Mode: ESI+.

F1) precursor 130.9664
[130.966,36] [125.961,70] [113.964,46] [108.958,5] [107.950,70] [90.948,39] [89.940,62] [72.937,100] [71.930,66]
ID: Likely inorganic or metal-containing ion. Estimated probability 0.80. tR 2 s.

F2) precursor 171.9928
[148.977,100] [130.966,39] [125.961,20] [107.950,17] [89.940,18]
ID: Likely inorganic or metal-containing ion. Estimated probability 0.80. tR 3 s.

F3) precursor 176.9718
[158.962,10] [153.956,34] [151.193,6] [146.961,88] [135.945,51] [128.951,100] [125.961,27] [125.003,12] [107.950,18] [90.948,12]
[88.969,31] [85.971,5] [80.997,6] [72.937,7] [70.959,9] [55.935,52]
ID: Likely inorganic or metal-containing ion. Estimated probability 0.80. tR 3 s.

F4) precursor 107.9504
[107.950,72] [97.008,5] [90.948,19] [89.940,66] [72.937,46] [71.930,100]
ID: Likely inorganic or metal-containing ion. Estimated probability 0.80. tR 3 s.

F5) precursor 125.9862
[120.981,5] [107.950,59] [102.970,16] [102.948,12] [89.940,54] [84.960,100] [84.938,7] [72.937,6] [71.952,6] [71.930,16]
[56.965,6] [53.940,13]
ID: Likely inorganic or metal-containing ion. Estimated probability 0.80. tR 3 s.

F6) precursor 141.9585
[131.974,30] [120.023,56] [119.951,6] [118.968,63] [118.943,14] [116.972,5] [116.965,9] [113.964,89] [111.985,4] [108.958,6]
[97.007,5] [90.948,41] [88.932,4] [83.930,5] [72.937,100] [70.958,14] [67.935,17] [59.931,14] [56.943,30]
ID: Likely inorganic or metal-containing ion. Estimated probability 0.80. tR 4 s.

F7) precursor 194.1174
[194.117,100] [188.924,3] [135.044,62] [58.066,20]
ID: Tentatively (4-carboxyphenyl)methyl-trimethylazanium, C[N+](C)(C)Cc1ccc(C(=O)O)cc1 or a related isomer (C11H16NO2, [M]+). Estimated probability 0.50. tR 4 s.
Annotated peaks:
  m/z 58.066 C3H8N+
  m/z 135.044 C8H7O2+
  m/z 194.117 precursor
Structure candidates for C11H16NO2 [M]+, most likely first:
  (4-carboxyphenyl)methyl-trimethylazanium, C[N+](C)(C)Cc1ccc(C(=O)O)cc1, p=0.29
  (3-carboxyphenyl)methyl-trimethylazanium, C[N+](C)(C)Cc1cccc(C(=O)O)c1, p=0.03
  none of these, p=0.68

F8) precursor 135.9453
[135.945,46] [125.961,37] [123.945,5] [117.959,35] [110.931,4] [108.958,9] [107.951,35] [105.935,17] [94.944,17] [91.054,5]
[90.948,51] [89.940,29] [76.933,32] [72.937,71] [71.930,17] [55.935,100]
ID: Likely inorganic or metal-containing ion. Estimated probability 0.80. tR 5 s.

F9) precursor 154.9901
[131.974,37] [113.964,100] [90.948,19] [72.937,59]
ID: Likely inorganic or metal-containing ion. Estimated probability 0.80. tR 7 s.

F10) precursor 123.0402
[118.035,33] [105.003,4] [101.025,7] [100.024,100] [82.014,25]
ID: Probably not a sample metabolite as such: magnesium adduct ion, MgC4H7N2O+. Estimated probability 0.89. tR 12 s.

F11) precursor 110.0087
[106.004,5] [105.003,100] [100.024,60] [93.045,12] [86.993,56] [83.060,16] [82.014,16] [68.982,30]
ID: Probably not a sample metabolite as such: magnesium adduct ion, MgC3H4NO2+. Estimated probability 0.96. tR 12 s.

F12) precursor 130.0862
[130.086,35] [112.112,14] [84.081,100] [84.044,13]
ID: Tentatively Pipecolic acid, O=C(O)C1CCCCN1 (C6H11NO2, [M+H]+). Likely class: Carboxylic acids and derivatives. Estimated probability 0.68. tR 13 s.
Annotated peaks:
  m/z 84.044 C4H6NO+
  m/z 84.081 C5H10N+
  m/z 130.086 precursor
Structure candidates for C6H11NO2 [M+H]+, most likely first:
  Pipecolic acid, O=C(O)C1CCCCN1, p=0.68
  none of these, p=0.32

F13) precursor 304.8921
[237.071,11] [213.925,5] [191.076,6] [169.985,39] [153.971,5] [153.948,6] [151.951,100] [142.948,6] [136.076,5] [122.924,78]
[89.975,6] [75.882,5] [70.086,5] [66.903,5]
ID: Likely inorganic or metal-containing ion. Estimated probability 0.80. tR 14 s.

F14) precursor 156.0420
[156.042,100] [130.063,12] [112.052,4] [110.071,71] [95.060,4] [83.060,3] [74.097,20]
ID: Likely inorganic or metal-containing ion. This scan alone may not settle the call. Estimated probability 0.78. tR 14 s.

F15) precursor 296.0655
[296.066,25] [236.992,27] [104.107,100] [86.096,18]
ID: [M+K]+ of C8H20NO6P, probably Glycero-3-phosphocholine, C[N+](C)(C)CCOP(=O)([O-])OCC(O)CO. Likely class: Glycerophospholipids. Estimated probability 0.87. tR 15 s.
Annotated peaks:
  m/z 86.096 C5H12N+
  m/z 104.107 C5H14NO+ choline
  m/z 236.992 C5H11KO6P+
  m/z 296.066 precursor
Structure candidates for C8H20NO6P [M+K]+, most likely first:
  Glycero-3-phosphocholine, C[N+](C)(C)CCOP(=O)([O-])OCC(O)CO, p=0.87
  none of these, p=0.13

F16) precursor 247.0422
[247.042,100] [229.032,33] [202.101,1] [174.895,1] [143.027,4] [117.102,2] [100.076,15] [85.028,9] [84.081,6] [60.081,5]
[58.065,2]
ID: Neutral losses: H2O to 229.032. Low-mass fragments fit 85.028 C4H5O2+. Often a marker: 85.028 (the acylcarnitine marker); isomers are possible. Formula candidates: C5H15N2O5S2+ (score 0.21, explains 76%). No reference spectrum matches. tR 16 s.

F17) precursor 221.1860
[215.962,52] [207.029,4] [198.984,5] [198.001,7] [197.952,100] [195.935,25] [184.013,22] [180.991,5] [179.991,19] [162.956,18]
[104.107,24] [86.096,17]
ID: Low-mass fragments fit 104.107 C5H14NO+, 86.096 C5H12N+. Often a marker: 104.107 (choline), 86.096 (leucine or isoleucine immonium); isomers are possible. No formula scored well. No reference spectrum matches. tR 16 s.

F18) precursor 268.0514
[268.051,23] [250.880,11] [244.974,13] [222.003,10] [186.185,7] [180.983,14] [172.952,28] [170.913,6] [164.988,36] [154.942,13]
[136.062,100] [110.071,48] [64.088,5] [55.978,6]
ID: The ion is C9H15KN3O2S+. This ion alone may not settle the call. tR 18 s.

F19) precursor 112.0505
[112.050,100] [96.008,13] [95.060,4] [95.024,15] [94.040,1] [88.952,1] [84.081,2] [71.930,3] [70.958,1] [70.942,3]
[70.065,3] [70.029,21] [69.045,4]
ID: [M+H]+ of C4H5N3O, probably Cytosine, N=c1ccnc(O)[nH]1. Estimated probability 0.72. tR 19 s.
Annotated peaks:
  m/z 69.045 C3H5N2+
  m/z 70.029 C3H4NO+
  m/z 94.040 C4H4N3+
  m/z 95.024 C4H3N2O+
  m/z 112.050 precursor
Structure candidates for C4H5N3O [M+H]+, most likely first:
  Cytosine, N=c1ccnc(O)[nH]1, p=0.72
  Isocytosine, Nc1nc(=O)cc[nH]1, p=0.04
  none of these, p=0.24

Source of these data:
Organism or sample type: Mus musculus
Mass spectrometer: Q Exactive
Method: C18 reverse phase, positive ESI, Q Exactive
Extract: methanol-water (1:1)
Sex: female
Material: vagina
Project: ABX 3D Mouse Plates 17-21
MassIVE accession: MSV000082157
